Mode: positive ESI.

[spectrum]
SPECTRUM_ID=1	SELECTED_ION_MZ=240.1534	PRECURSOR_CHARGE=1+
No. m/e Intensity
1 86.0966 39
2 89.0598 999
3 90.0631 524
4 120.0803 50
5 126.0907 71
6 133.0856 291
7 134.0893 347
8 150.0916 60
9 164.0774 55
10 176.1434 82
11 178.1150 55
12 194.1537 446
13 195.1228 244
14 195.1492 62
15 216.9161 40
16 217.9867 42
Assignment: Likely pentaethylene glycol, OCCOCCOCCOCCOCCO (C10H22O6, [M+H]+). What was isolated is the M+1 isotope of that ion. (p = 0.75). Retention 1.1 min.

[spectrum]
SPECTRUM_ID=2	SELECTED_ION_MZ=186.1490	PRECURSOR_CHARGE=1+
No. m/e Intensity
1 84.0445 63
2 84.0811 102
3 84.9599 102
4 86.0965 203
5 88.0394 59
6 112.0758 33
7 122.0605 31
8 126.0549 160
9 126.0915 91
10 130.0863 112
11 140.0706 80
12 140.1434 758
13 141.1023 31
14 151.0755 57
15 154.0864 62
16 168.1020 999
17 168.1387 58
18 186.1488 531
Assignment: Likely formula C10H19NO2 ([M+H]+, ion C10H20NO2+). Retention 0.8 min.

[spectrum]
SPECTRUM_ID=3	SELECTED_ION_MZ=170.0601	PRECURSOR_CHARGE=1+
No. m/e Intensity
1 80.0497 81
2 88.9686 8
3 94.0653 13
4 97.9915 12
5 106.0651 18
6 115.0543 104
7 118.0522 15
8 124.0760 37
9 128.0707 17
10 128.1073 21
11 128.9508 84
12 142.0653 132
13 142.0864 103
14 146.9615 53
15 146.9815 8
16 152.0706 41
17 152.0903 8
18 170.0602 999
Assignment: Composition C11H8NO+; not identified further. Retention 1.1 min.

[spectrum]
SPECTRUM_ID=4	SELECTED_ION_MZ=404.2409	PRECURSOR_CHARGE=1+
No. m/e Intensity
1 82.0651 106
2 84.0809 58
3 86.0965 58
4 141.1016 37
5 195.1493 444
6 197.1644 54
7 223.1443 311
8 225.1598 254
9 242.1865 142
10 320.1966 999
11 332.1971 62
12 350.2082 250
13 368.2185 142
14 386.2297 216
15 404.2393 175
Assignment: Likely formula C18H33N3O7 ([M+H]+, ion C18H34N3O7+). Class: Carboxylic acids and derivatives. (p = 0.89). Retention 0.7 min.
Annotated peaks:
- 404.2393: C18H34N3O7+ (precursor)
- 386.2297: C18H32N3O6+
- 368.2185: C18H30N3O5+
- 350.2082: C18H28N3O4+
- 332.1971: C18H26N3O3+
- 320.1966: C17H26N3O3+
- 242.1865: C12H24N3O2+
- 225.1598: C12H21N2O2+
- 223.1443: C12H19N2O2+
- 197.1644: C11H21N2O+
- 195.1493: C11H19N2O+
- 86.0965: C5H12N+
- 84.0809: C5H10N+
- 82.0651: C5H8N+

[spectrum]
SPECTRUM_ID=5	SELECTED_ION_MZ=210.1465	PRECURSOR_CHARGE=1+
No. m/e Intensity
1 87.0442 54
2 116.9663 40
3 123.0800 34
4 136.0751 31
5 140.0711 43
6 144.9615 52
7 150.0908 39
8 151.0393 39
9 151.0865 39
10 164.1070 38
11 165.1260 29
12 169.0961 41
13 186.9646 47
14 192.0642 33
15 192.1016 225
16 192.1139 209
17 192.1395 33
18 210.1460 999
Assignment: Neutral losses: CH3NO to 165.1260. Small ions: 87.0442 C4H7O2+. Retention 1.3 min.

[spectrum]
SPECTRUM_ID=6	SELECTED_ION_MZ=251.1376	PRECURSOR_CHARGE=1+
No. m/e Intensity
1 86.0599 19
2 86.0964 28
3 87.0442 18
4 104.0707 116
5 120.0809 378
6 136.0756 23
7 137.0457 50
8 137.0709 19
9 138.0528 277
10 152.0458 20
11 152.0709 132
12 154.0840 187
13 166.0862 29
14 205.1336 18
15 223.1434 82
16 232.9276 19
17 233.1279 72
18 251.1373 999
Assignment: Likely formula C11H20N2O3 ([M+Na]+, ion C11H20N2NaO3+). Class: Carboxylic acids and derivatives. This ion alone may not settle the call. (p = 0.79). Retention 1.4 min.
Annotated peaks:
- 251.1373: C11H20N2NaO3+ (precursor)
- 166.0862: C9H12NO2+
- 154.0840: C6H13NNaO2+
- 152.0709: C8H10NO2+
- 138.0528: C5H9NNaO2+
- 137.0709: C7H9N2O+
- 136.0756: C8H10NO+
- 120.0809: C8H10N+
- 104.0707: C4H10NO2+
- 87.0442: C4H7O2+
- 86.0964: C5H12N+
- 86.0599: C4H8NO+

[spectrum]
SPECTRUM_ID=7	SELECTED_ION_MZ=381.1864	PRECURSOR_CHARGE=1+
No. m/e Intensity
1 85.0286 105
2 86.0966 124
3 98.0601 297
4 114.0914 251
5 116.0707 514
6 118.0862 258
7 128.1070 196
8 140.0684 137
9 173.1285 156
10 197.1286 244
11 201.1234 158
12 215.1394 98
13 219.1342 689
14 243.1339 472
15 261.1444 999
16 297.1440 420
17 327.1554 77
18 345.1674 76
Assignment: Likely formula C15H28N2O9 ([M+H]+, ion C15H29N2O9+). (p = 0.74). Retention 0.6 min.
Annotated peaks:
- 345.1674: C15H25N2O7+
- 327.1554: C15H23N2O6+
- 297.1440: C14H21N2O5+
- 261.1444: C11H21N2O5+
- 243.1339: C11H19N2O4+
- 219.1342: C9H19N2O4+
- 215.1394: C10H19N2O3+
- 201.1234: C9H17N2O3+
- 197.1286: C10H17N2O2+
- 173.1285: C8H17N2O2+
- 128.1070: C7H14NO+
- 118.0862: C5H12NO2+
- 116.0707: C5H10NO2+
- 114.0914: C6H12NO+
- 98.0601: C5H8NO+
- 86.0966: C5H12N+
- 85.0286: C4H5O2+

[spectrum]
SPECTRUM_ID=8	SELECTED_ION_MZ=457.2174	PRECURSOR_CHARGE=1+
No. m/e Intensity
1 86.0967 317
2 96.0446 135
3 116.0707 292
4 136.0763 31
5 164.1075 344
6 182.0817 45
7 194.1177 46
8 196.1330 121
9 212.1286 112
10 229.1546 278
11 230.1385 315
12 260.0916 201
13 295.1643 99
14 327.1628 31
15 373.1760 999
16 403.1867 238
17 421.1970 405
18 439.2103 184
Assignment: Likely formula C21H32N2O9 ([M+H]+, ion C21H33N2O9+). Class: Carboxylic acids and derivatives. (p = 0.80). Retention 1.2 min.
Ranked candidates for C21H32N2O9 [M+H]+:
- CCC(C)C(NC1(CO)OCC(O)C(O)C1O)C(=O)NC(Cc1ccc(O)cc1)C(=O)O: 0.09
- CC(C)CC(NCC(=O)C(O)C(O)C(O)CO)C(=O)NC(Cc1ccc(O)cc1)C(=O)O (in silico): 0.06
- CCC(C)C(NCC(=O)C(O)C(O)C(O)CO)C(=O)NC(Cc1ccc(O)cc1)C(=O)O (in silico): 0.04
- CCC(C)C(NCC1(O)OCC(O)C(O)C1O)C(=O)NC(Cc1ccc(O)cc1)C(=O)O (in silico): 0.04
- other: 0.77
Annotated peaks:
- 439.2103: C21H31N2O8+
- 421.1970: C21H29N2O7+
- 403.1867: C21H27N2O6+
- 373.1760: C20H25N2O5+
- 295.1643: C15H23N2O4+
- 230.1385: C11H20NO4+
- 229.1546: C11H21N2O3+
- 212.1286: C11H18NO3+
- 196.1330: C11H18NO2+
- 194.1177: C11H16NO2+
- 182.0817: C9H12NO3+
- 164.1075: C10H14NO+
- 116.0707: C5H10NO2+
- 96.0446: C5H6NO+
- 86.0967: C5H12N+

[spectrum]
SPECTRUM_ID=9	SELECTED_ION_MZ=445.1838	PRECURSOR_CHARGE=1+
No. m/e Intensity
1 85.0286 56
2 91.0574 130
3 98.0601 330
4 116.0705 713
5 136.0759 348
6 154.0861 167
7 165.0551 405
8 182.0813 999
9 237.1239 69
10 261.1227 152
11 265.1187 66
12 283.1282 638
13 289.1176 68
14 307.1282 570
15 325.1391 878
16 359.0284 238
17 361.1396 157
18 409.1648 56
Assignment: Tentative composition C19H29N2O10+. (p = 0.51). Retention 0.9 min.
Annotated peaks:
- 361.1396: C18H21N2O6+
- 325.1391: C15H21N2O6+
- 307.1282: C15H19N2O5+
- 283.1282: C13H19N2O5+
- 265.1187: C13H17N2O4+
- 261.1227: C14H17N2O3+
- 237.1239: C12H17N2O3+
- 182.0813: C9H12NO3+
- 165.0551: C9H9O3+
- 154.0861: C8H12NO2+
- 136.0759: C8H10NO+
- 116.0705: C5H10NO2+
- 98.0601: C5H8NO+
- 85.0286: C4H5O2+

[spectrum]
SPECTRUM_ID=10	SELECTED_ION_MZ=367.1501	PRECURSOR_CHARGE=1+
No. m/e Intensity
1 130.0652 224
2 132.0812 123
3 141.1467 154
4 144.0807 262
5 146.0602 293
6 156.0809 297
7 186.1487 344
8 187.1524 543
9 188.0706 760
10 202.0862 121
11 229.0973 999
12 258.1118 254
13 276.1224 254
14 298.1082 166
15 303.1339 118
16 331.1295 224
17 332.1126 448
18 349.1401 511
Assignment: [M+H]+ of C17H22N2O7; probably 1-beta-D-Glucopyranosyl-L-tryptophan, NC(Cc1cn(C2OC(CO)C(O)C(O)C2O)c2ccccc12)C(=O)O or a near isomer. (p = 0.84). Retention 1.1 min.
Ranked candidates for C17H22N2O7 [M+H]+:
- Tryptophan 2-C-mannoside, NC(Cc1c(C2OC(CO)C(O)C(O)C2O)[nH]c2ccccc12)C(=O)O: 0.30
- 1-beta-D-Glucopyranosyl-L-tryptophan, NC(Cc1cn(C2OC(CO)C(O)C(O)C2O)c2ccccc12)C(=O)O: 0.22
- O=C(O)C1Cc2c([nH]c3ccccc23)C(C(O)C(O)C(O)C(O)CO)N1: 0.03
- other: 0.45
Annotated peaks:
- 349.1401: C17H21N2O6+
- 332.1126: C17H18NO6+
- 331.1295: C17H19N2O5+
- 303.1339: C16H19N2O4+
- 276.1224: C15H18NO4+
- 258.1118: C15H16NO3+
- 229.0973: C13H13N2O2+
- 202.0862: C12H12NO2+
- 188.0706: C11H10NO2+
- 156.0809: C11H10N+
- 146.0602: C9H8NO+
- 144.0807: C10H10N+
- 132.0812: C9H10N+
- 130.0652: C9H8N+

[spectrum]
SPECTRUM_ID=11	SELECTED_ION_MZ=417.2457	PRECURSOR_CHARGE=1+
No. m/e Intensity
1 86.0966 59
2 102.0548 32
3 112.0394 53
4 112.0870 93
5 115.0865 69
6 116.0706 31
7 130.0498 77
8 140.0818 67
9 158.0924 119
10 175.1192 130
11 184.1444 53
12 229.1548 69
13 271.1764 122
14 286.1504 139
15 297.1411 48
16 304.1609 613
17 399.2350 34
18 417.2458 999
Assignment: Small ions: 158.0924 C6H12N3O2+, 140.0818 C6H10N3O+, 130.0498 C5H8NO3+, 116.0706 C5H10NO2+, 115.0865 C5H11N2O+, 112.0394 C5H6NO2+, 102.0548 C4H8NO2+, 86.0966 C5H12N+. Formula candidates: C17H33N6O6+ (score 0.39, explains 96%). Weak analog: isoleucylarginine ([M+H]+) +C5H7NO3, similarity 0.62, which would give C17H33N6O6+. Retention 1.5 min.

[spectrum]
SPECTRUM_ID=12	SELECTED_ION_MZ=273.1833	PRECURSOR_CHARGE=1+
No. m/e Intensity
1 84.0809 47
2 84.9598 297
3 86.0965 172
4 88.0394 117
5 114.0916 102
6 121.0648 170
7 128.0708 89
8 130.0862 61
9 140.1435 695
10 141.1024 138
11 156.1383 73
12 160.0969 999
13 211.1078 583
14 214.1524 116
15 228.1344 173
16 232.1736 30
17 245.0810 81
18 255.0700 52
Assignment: Small ions: 140.1435 C9H18N+, 86.0965 C5H12N+. Commonly read as 86.0965 (leucine or isoleucine immonium), though other structures fit. Retention 0.9 min.

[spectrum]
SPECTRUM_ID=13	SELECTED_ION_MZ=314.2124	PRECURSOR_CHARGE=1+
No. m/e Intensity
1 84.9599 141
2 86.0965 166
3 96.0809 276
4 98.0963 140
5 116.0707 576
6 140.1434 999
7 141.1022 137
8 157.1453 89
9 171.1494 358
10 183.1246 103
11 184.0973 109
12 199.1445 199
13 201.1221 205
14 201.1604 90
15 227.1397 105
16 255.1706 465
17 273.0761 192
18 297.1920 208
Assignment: Small ions: 140.1434 C9H18N+, 116.0707 C5H10NO2+, 98.0963 C6H12N+, 96.0809 C6H10N+, 86.0965 C5H12N+. Commonly read as 86.0965 (leucine or isoleucine immonium), though other structures fit. Retention 1.1 min.

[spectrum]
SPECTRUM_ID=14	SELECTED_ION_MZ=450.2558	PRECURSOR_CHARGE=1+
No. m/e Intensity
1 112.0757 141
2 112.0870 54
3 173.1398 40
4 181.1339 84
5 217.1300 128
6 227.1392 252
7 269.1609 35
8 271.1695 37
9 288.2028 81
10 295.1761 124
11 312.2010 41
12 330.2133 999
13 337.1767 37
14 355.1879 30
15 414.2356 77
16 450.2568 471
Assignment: Unassigned. Retention 0.9 min.

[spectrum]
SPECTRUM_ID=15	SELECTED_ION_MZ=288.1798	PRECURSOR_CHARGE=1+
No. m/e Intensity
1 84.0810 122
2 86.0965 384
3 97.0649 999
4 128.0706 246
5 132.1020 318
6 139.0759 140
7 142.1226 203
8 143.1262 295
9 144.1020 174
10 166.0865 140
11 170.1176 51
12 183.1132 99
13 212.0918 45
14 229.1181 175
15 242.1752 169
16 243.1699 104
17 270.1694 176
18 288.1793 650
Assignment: Likely formula C14H25NO5 ([M+H]+, ion C14H26NO5+). (p = 0.88). Retention 1.5 min.
Ranked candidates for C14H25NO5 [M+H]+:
- CCC(C)C(C(=O)O)N(C(=O)CO)C(=O)C(C)C(C)C (in silico): 0.11
- other: 0.89
Annotated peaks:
- 288.1793: C14H26NO5+ (precursor)
- 270.1694: C14H24NO4+
- 242.1752: C13H24NO3+
- 170.1176: C9H16NO2+
- 144.1020: C7H14NO2+
- 142.1226: C8H16NO+
- 139.0759: C8H11O2+
- 132.1020: C6H14NO2+
- 128.0706: C6H10NO2+
- 97.0649: C6H9O+
- 86.0965: C5H12N+
- 84.0810: C5H10N+

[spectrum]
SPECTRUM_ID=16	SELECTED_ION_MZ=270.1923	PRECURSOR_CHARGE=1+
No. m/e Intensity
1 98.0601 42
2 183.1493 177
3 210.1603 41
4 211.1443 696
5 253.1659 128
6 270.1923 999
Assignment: [M+H]+ of C12H23N5O2; a weak lead is cyclo(L-Leu-Arg), CC(C)CC1NC(=O)C(CCCNC(=N)N)NC1=O or something close to it. (p = 0.51). Retention 1.1 min.
Ranked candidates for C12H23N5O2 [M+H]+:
- cyclo(L-Leu-Arg), CC(C)CC1NC(=O)C(CCCNC(=N)N)NC1=O: 0.36
- CCC(C)C1NC(=O)C(CCCNC(=N)N)NC1=O (in silico): 0.08
- other: 0.56
Annotated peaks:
- 270.1923: C12H24N5O2+ (precursor)
- 253.1659: C12H21N4O2+
- 211.1443: C11H19N2O2+
- 210.1603: C11H20N3O+
- 183.1493: C10H19N2O+
- 98.0601: C5H8NO+

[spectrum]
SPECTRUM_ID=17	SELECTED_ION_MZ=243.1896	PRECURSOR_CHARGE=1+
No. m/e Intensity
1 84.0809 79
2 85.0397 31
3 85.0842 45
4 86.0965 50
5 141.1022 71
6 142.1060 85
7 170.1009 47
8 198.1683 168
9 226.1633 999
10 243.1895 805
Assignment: Tentative composition C12H24N3O2+. What was isolated is the M+1 isotope of that ion. Retention 0.7 min.

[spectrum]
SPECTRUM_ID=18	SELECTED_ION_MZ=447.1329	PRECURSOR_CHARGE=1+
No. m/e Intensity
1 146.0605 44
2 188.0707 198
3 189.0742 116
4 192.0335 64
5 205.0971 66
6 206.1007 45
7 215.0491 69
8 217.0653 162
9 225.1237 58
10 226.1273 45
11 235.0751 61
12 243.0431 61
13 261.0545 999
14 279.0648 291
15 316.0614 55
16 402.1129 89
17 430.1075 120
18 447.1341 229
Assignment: Neutral losses: NH3 to 430.1075. Formula candidates: C20H23N4O6S+ (score 0.73, explains 100%). Under C20H23N4O6S+: assigned ions: 430.1075 C20H20N3O6S+, 402.1129 C19H20N3O5S+, 225.1237 C11H17N2O3+, 206.1007 C12H16NS+, 205.0971 C11H13N2O2+, 192.0335 C6H10NO4S+, 189.0742 C12H13S+, 188.0707 C11H10NO2+, 146.0605 C9H8NO+. Retention 1.1 min.

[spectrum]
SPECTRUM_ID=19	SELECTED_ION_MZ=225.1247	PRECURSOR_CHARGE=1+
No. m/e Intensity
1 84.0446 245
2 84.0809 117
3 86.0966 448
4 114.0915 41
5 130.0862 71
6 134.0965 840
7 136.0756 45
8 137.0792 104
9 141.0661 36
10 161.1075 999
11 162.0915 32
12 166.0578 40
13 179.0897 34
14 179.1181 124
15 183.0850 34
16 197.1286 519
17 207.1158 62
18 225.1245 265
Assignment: Likely formula C11H16N2O3 ([M+H]+, ion C11H17N2O3+). Class: Carboxylic acids and derivatives. (p = 0.78). Retention 1.4 min.
Annotated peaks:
- 225.1245: C11H17N2O3+ (precursor)
- 197.1286: C10H17N2O2+
- 179.1181: C10H15N2O+
- 161.1075: C10H13N2+
- 136.0756: C8H10NO+
- 134.0965: C9H12N+
- 130.0862: C6H12NO2+
- 114.0915: C6H12NO+
- 86.0966: C5H12N+
- 84.0809: C5H10N+
- 84.0446: C4H6NO+

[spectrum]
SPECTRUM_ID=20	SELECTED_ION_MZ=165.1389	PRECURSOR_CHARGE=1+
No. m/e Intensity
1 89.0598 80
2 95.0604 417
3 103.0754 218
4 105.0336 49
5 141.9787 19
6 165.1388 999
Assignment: Tentative composition C10H17N2+. (p = 0.79). Retention 0.7 min.
Annotated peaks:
- 165.1388: C10H17N2+ (precursor)
- 95.0604: C5H7N2+

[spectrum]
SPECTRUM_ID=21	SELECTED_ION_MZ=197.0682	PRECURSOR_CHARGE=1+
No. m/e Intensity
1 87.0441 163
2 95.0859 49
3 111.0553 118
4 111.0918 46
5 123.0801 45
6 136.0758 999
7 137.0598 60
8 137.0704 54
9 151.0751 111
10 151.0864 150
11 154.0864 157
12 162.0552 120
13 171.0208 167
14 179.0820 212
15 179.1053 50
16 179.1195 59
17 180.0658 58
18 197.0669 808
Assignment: Small ions: 111.0553 C5H7N2O+, 87.0441 C4H7O2+. Retention 1.0 min.

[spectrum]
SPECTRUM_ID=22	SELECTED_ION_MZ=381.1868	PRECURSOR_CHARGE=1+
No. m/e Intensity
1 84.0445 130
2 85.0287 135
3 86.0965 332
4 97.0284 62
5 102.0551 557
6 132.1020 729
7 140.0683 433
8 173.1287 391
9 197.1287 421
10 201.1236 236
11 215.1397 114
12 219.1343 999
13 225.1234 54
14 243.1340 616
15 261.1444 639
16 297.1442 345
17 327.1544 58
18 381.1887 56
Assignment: Likely formula C15H28N2O9 ([M+H]+, ion C15H29N2O9+). Class: Carboxylic acids and derivatives. (p = 0.89). Retention 1.1 min.
Annotated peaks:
- 381.1887: C15H29N2O9+ (precursor)
- 327.1544: C15H23N2O6+
- 297.1442: C14H21N2O5+
- 261.1444: C11H21N2O5+
- 243.1340: C11H19N2O4+
- 219.1343: C9H19N2O4+
- 215.1397: C10H19N2O3+
- 201.1236: C9H17N2O3+
- 197.1287: C10H17N2O2+
- 173.1287: C8H17N2O2+
- 132.1020: C6H14NO2+
- 102.0551: C4H8NO2+
- 97.0284: C5H5O2+
- 86.0965: C5H12N+
- 85.0287: C4H5O2+
- 84.0445: C4H6NO+

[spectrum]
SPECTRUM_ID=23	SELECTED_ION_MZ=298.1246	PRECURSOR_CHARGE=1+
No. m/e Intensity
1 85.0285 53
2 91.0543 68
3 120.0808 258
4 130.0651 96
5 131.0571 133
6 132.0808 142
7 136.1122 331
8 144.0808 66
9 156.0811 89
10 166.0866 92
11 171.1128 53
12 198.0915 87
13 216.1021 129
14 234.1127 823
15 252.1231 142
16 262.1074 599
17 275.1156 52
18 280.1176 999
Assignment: Small ions: 156.0811 C11H10N+, 144.0808 C10H10N+, 136.1122 C9H14N+, 132.0808 C9H10N+, 130.0651 C9H8N+, 120.0808 C8H10N+, 91.0543 C7H7+, 85.0285 C4H5O2+. Commonly read as 120.0808 (phenylalanine immonium), though other structures fit. Retention 0.7 min.

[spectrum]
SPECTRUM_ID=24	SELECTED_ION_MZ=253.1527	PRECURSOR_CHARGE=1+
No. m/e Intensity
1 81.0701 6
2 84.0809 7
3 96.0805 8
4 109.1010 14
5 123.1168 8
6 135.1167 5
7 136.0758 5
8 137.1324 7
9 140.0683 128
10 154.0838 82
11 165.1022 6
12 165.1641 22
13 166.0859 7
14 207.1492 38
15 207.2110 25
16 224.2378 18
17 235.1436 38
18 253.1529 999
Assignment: Likely formula C11H22N2O3 ([M+Na]+, ion C11H22N2NaO3+). Class: Carboxylic acids and derivatives. (p = 0.75). Retention 0.7 min.
Annotated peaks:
- 253.1529: C11H22N2NaO3+ (precursor)
- 166.0859: C9H12NO2+
- 165.1022: C9H13N2O+
- 154.0838: C6H13NNaO2+
- 140.0683: C5H11NNaO2+
- 137.1324: C10H17+
- 123.1168: C9H15+
- 109.1010: C8H13+
- 96.0805: C6H10N+
- 84.0809: C5H10N+
- 81.0701: C6H9+

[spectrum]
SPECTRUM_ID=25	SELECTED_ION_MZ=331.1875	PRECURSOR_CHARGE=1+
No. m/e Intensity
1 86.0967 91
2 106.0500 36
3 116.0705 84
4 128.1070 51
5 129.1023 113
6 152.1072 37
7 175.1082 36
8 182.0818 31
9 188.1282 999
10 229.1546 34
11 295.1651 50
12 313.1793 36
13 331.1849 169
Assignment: Tentative composition C15H27N2O6+. (p = 0.59). Retention 1.5 min.
Annotated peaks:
- 331.1849: C15H27N2O6+ (precursor)
- 295.1651: C15H23N2O4+
- 188.1282: C9H18NO3+
- 129.1023: C6H13N2O+
- 128.1070: C7H14NO+
- 116.0705: C5H10NO2+
- 86.0967: C5H12N+

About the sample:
Organism or sample type: Amycolatopsis
Acquired on: Q-Exactive
Preparation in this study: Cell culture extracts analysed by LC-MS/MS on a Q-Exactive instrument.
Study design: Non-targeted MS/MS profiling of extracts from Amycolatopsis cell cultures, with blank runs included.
Material: cell culture extract
Method: Q-Exactive LC-MS/MS
Dataset: Amycolatopsis Extracts
Tags: Amycolatopsis, LC-MS/MS, extracts
MassIVE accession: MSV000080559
